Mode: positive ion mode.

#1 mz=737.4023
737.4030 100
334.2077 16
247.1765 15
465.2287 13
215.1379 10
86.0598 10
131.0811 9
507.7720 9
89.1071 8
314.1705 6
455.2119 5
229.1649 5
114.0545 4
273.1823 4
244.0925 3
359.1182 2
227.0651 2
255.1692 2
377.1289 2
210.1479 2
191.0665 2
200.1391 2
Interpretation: Tentative composition C30H57N8O13+. RT 183 s.
Peaks: 86.0598 C4H8NO+; 89.1071 C4H13N2+; 114.0545 C5H8NO2+; 131.0811 C5H11N2O2+; 200.1391 C9H18N3O2+; 210.1479 C12H20NO2+; 215.1379 C10H19N2O3+; 229.1649 C10H21N4O2+; 247.1765 C10H23N4O3+; 737.4030 C30H57N8O13+ (precursor)

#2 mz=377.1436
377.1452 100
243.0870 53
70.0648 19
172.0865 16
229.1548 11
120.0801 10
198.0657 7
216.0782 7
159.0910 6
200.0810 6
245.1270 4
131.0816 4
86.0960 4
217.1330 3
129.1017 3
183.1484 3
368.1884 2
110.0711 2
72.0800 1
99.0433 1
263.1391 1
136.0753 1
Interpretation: Likely Riboflavin, Cc1cc2nc3c(=O)[nH]c(=O)nc-3n(CC(O)C(O)C(O)CO)c2cc1C (C17H20N4O6, [M+H]+). Likely class: Pteridines and derivatives. RT 246 s.
Peaks: 70.0648 C4H8N+; 86.0960 C5H12N+; 120.0801 C8H10N+; 129.1017 C6H13N2O+; 131.0816 C5H11N2O2+; 159.0910 C10H11N2+; 172.0865 C10H10N3+; 198.0657 C11H8N3O+; 200.0810 C11H10N3O+; 217.1330 C13H17N2O+; 245.1270 C14H17N2O2+; 377.1452 C17H21N4O6+ (precursor)
Candidates for C17H20N4O6 [M+H]+, with the chance of each: Riboflavin, Cc1cc2nc3c(=O)[nH]c(=O)nc-3n(CC(O)C(O)C(O)CO)c2cc1C: 82%; Cc1cc2nc3[nH]c(=O)n(CC(O)C(O)C(O)CO)c(=O)c3nc2cc1C: 3%; Cc1cccc2c1nc1c(=O)n(C)c(=O)nc-1n2CC(O)C(O)C(O)CO: 3%; none of these: 12%

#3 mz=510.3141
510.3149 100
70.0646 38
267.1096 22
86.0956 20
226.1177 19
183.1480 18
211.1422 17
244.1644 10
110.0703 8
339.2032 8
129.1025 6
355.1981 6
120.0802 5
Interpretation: Fragments with one fitting formula: 86.0956 C5H12N+, 70.0646 C4H8N+. RT 272 s.

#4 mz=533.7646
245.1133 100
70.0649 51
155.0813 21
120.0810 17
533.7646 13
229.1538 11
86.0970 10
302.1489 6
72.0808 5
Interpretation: Fragments with one fitting formula: 120.0810 C8H10N+, 86.0970 C5H12N+, 72.0808 C4H10N+, 70.0649 C4H8N+. RT 421 s.

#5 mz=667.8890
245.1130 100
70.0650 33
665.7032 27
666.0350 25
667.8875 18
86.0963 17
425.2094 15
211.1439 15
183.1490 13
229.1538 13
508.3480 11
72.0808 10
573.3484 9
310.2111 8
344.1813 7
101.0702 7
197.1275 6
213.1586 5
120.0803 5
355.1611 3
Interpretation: Fragments with one fitting formula: 101.0702 C4H9N2O+, 86.0963 C5H12N+, 72.0808 C4H10N+, 70.0650 C4H8N+. RT 451 s.

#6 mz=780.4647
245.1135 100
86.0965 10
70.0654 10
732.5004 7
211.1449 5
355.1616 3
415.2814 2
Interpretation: Fragments with one fitting formula: 86.0965 C5H12N+, 70.0654 C4H8N+. RT 511 s.

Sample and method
Organism: Burkholderia multivorans
Instrument: impact II
Sample: time: 48 h; medium: LB; strain: CF1; extract: solid-phase extraction; treatment: untreated control
Title: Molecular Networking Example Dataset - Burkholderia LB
